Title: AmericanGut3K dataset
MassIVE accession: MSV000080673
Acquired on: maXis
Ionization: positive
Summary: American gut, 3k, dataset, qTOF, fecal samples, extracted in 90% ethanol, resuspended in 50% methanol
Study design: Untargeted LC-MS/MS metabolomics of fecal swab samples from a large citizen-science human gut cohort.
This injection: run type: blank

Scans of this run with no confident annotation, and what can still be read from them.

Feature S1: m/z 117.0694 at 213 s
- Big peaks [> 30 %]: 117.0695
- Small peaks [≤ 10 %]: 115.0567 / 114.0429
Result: Composition C9H9+; not identified further. A better scan would help confirm this.

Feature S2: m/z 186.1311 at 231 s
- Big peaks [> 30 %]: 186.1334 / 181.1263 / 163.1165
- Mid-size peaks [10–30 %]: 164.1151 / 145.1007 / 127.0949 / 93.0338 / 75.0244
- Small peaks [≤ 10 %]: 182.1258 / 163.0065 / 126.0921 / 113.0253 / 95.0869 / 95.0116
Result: Unassigned.

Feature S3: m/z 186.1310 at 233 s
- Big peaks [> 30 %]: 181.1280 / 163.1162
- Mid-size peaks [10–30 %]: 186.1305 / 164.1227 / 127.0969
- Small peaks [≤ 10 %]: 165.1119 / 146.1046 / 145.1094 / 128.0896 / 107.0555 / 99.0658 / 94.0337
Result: Unassigned.

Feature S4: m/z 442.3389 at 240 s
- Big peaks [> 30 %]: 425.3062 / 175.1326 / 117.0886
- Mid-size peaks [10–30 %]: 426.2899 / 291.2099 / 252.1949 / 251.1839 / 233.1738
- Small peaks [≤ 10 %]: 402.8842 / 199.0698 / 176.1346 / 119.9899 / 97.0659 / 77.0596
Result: Ion formula probably C21H48NO8+. A better scan would help confirm this.

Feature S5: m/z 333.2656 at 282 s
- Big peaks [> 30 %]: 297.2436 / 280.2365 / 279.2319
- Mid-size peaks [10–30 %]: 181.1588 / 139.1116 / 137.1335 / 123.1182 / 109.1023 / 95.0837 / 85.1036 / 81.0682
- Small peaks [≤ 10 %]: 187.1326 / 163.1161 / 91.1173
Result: Composition C18H37O5+; not identified further. A better scan would help confirm this.
Assigned peaks: 139.1116 C9H15O+ | 181.1588 C12H21O+ | 187.1326 C10H19O3+ | 279.2319 C18H31O2+ | 297.2436 C18H33O3+

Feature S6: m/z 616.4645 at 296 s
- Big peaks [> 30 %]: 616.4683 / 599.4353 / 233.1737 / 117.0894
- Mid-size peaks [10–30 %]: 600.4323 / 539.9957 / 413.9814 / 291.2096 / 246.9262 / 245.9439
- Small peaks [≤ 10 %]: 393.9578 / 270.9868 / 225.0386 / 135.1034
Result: Losses from the precursor: NH3 to 599.4353.

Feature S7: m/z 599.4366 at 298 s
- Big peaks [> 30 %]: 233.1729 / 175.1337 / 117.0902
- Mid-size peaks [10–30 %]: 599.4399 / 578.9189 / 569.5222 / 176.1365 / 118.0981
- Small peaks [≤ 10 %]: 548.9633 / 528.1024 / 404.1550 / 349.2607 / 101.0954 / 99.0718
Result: Composition C30H63O11+; not identified further.
Assigned peaks: 101.0954 C6H13O+ | 117.0902 C6H13O2+ | 233.1729 C12H25O4+ | 599.4399 C30H63O11+ (precursor)

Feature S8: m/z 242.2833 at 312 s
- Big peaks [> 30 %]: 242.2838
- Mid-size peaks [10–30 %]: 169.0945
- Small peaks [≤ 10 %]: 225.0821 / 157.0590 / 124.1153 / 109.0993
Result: Ion formula probably C16H36N+.

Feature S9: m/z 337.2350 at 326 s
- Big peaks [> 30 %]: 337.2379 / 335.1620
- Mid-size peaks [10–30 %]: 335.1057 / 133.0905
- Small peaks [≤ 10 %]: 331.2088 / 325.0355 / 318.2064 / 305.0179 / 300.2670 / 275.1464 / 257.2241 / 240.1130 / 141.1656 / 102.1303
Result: Ion formula probably C20H33O4+. A better scan would help confirm this.

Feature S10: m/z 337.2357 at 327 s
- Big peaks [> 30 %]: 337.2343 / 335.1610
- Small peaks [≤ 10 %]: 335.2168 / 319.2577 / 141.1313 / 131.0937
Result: Ion formula probably C20H33O4+. A better scan would help confirm this. Much of the strong signal is not assigned to this ion.

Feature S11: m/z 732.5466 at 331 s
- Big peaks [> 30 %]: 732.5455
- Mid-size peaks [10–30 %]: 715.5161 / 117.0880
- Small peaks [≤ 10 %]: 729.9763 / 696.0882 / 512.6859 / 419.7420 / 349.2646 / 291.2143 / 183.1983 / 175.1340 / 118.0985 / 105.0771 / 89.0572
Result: Ion formula probably C36H78NO13+.

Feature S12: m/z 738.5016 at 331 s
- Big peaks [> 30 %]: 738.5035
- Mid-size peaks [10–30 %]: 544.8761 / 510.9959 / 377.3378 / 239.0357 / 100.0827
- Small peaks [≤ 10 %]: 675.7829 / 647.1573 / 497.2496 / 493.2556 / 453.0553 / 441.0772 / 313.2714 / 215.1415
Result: Ion formula probably C41H73NO8P+. A better scan would help confirm this.

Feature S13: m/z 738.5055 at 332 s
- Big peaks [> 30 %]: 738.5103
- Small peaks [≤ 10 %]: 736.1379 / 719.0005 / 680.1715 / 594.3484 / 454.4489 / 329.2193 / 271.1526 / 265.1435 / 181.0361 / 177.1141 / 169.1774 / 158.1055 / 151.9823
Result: Ion formula probably C41H73NO8P+. A better scan would help confirm this.

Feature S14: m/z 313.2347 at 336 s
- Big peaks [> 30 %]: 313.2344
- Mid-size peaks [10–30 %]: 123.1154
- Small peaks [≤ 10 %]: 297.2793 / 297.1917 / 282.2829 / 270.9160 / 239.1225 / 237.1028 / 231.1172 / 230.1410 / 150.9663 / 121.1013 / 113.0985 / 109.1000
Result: Composition C16H34NaO4+; not identified further. Another ion of the same compound would help confirm this.

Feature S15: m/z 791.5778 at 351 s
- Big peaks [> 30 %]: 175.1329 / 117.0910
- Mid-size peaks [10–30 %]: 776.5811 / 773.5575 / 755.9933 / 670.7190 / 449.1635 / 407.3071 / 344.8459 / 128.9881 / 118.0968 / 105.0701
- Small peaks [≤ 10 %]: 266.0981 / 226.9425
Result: By mass alone: 117.0910 C6H13O2+, 105.0701 C8H9+.

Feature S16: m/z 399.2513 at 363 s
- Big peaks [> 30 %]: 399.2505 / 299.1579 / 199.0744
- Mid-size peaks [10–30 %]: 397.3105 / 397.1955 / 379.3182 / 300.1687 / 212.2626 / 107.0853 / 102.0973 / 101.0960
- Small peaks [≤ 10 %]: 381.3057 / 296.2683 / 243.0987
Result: Composition C18H40O7P+; not identified further.

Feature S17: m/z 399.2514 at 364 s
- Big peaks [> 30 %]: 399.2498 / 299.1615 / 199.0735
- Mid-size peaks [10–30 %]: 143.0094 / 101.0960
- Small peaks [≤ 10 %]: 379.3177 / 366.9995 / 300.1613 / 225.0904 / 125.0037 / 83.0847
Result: [M+H]+ of C18H39O7P; probably Tri(butoxyethyl)phosphate, CCCCOCCOP(=O)(OCCOCCCC)OCCOCCCC or a near isomer.
Assigned peaks: 83.0847 C6H11+ | 101.0960 C6H13O+ | 143.0094 C2H8O5P+ | 199.0735 C6H16O5P+ | 299.1615 C12H28O6P+ | 399.2498 C18H40O7P+ (precursor)
Chance of each structure for C18H39O7P [M+H]+: Tri(butoxyethyl)phosphate, CCCCOCCOP(=O)(OCCOCCCC)OCCOCCCC (0.43) | something else (0.57)

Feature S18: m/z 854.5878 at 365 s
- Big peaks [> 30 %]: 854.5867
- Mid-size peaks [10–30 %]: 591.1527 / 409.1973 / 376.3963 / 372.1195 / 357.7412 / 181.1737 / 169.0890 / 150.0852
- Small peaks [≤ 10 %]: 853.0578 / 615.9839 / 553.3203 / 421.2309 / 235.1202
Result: Ion formula probably C43H84NO15+. A better scan would help confirm this.

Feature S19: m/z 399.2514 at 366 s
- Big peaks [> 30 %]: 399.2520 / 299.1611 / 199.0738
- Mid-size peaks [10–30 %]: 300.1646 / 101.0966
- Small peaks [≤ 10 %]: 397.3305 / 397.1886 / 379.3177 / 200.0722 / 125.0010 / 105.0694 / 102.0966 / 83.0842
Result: [M+H]+ of C18H39O7P, probably Tri(butoxyethyl)phosphate, CCCCOCCOP(=O)(OCCOCCCC)OCCOCCCC. Class: Organic phosphoric acids and derivatives. A better scan would help confirm this.
Assigned peaks: 101.0966 C6H13O+ | 105.0694 C8H9+ | 299.1611 C12H28O6P+ | 399.2520 C18H40O7P+ (precursor)
Chance of each structure for C18H39O7P [M+H]+: Tri(butoxyethyl)phosphate, CCCCOCCOP(=O)(OCCOCCCC)OCCOCCCC (0.89) | something else (0.11)

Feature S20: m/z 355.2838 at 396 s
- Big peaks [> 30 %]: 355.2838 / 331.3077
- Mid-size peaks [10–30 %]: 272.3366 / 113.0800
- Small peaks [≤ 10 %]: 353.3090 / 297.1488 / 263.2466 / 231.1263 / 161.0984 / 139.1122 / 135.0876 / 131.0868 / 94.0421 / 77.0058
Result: Ion formula probably C21H39O4+. A better scan would help confirm this.

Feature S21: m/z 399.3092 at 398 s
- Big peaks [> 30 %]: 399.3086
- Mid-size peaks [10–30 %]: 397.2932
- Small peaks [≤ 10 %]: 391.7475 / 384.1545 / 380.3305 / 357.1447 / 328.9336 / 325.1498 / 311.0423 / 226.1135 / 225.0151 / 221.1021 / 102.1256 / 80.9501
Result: Ion formula probably C21H44NaO5+. Another ion of the same compound would help confirm this.

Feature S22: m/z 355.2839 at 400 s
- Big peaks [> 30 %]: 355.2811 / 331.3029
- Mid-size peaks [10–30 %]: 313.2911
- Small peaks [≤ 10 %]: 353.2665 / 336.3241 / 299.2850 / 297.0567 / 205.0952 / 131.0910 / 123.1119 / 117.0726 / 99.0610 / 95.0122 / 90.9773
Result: Composition C21H39O4+; not identified further. A better scan would help confirm this.

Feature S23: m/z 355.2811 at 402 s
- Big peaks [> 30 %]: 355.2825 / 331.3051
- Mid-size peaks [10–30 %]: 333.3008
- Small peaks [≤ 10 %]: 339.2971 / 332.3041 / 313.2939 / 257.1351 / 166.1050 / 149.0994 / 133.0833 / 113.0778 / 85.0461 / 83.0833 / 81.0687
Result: Ion formula probably C19H40NaO4+. Another ion of the same compound would help confirm this.

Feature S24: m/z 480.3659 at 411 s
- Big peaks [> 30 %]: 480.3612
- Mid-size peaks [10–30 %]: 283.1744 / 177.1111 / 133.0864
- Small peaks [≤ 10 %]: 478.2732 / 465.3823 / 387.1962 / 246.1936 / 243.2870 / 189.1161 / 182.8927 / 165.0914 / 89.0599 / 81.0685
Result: By mass alone: 133.0864 C6H13O3+, 89.0599 C4H9O2+. Possible markers: 133.0864 (polyethylene glycol unit), 89.0599 (polyethylene glycol unit).

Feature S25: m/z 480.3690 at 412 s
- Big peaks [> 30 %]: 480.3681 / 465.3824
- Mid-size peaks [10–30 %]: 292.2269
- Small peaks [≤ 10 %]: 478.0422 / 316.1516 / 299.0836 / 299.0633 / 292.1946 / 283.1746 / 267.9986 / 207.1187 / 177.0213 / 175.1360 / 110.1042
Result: Ion formula probably C26H51NNaO5+. Another ion of the same compound would help confirm this.

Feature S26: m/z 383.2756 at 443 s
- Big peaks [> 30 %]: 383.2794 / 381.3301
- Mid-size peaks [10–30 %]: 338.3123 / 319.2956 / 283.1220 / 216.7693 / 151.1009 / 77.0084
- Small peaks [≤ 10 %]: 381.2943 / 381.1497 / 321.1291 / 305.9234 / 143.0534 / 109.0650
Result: By mass alone: 109.0650 C7H9O+.

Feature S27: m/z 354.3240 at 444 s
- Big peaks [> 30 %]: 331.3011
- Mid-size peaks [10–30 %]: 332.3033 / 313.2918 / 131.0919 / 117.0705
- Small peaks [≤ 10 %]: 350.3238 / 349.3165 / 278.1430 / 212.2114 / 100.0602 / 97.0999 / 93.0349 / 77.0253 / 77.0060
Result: By mass alone: 117.0705 C9H9+, 97.0999 C7H13+.

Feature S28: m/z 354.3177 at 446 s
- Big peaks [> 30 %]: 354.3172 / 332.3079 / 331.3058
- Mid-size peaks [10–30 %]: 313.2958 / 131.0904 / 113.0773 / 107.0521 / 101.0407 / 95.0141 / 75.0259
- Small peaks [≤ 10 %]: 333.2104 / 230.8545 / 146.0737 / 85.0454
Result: Not annotated.

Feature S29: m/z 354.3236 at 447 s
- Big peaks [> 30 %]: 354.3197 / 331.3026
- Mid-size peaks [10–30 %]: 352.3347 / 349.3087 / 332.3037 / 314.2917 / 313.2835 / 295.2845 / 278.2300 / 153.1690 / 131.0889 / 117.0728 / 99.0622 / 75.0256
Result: No annotation.
